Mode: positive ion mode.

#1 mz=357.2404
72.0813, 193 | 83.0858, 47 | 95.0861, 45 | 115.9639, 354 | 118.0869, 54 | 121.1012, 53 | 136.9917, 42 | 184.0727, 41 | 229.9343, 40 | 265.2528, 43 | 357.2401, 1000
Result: Ion formula probably C21H34NaO3+. Another ion of the same compound would help confirm this. RT = 477 s

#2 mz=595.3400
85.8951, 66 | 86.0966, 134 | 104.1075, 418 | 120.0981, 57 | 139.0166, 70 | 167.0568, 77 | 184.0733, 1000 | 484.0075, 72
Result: Low-mass fragments fit 104.1075 C5H14NO+, 86.0966 C5H12N+. RT = 263 s

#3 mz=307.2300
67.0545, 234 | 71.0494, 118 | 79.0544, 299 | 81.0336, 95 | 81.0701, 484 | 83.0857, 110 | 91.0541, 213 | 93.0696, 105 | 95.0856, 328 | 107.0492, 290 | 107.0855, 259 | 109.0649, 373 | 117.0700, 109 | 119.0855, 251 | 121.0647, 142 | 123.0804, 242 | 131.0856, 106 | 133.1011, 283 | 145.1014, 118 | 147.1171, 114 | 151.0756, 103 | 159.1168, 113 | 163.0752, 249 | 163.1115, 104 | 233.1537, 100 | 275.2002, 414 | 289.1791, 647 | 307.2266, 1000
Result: Low-mass fragments fit 107.0855 C8H11+, 107.0492 C7H7O+, 95.0856 C7H11+, 93.0696 C7H9+, 91.0541 C7H7+, 83.0857 C6H11+, 81.0701 C6H9+, 81.0336 C5H5O+, 79.0544 C6H7+, 71.0494 C4H7O+, 67.0545 C5H7+. RT = 296 s

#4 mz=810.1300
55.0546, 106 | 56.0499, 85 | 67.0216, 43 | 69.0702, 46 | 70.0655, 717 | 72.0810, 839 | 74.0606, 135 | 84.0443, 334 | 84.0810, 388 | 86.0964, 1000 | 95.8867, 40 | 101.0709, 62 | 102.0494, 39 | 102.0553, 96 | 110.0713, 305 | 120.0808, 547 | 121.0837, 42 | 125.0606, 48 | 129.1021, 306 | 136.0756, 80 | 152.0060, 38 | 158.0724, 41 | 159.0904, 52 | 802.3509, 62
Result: Low-mass fragments fit 136.0756 C8H10NO+, 129.1021 C6H13N2O+, 120.0808 C8H10N+, 110.0713 C5H8N3+, 102.0553 C4H8NO2+, 101.0709 C4H9N2O+, 86.0964 C5H12N+, 84.0810 C5H10N+, 84.0443 C4H6NO+, 74.0606 C3H8NO+, 72.0810 C4H10N+, 70.0655 C4H8N+, 56.0499 C3H6N+, 55.0546 C4H7+. RT = 271 s

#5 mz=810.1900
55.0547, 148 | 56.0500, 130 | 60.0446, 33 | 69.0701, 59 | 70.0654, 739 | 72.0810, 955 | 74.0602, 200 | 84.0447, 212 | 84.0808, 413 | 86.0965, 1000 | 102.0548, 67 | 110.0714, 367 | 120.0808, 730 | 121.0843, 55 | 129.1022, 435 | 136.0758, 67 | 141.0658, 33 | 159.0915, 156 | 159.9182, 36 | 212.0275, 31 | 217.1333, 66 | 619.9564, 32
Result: Low-mass fragments fit 159.0915 C10H11N2+, 136.0758 C8H10NO+, 129.1022 C6H13N2O+, 120.0808 C8H10N+, 110.0714 C5H8N3+, 102.0548 C4H8NO2+, 86.0965 C5H12N+, 84.0808 C5H10N+, 84.0447 C4H6NO+, 74.0602 C3H8NO+, 72.0810 C4H10N+, 70.0654 C4H8N+, 69.0701 C5H9+, 56.0500 C3H6N+, 55.0547 C4H7+. RT = 269 s

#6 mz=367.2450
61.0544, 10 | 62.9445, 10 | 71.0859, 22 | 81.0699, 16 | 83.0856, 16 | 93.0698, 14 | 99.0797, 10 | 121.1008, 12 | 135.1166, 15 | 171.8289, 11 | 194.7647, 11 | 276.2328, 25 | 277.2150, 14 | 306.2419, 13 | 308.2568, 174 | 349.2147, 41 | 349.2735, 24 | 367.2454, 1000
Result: Low-mass fragments fit 135.1166 C10H15+, 121.1008 C9H13+, 93.0698 C7H9+, 83.0856 C6H11+, 81.0699 C6H9+, 71.0859 C5H11+. RT = 381 s

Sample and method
Species: Mus musculus
Instrument: Q Exactive
Method: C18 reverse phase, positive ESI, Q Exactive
Sex: female
Extract: methanol-water (1:1)
Material: kidney
Study: ABX 3D Mouse Plates 17-21
Accession: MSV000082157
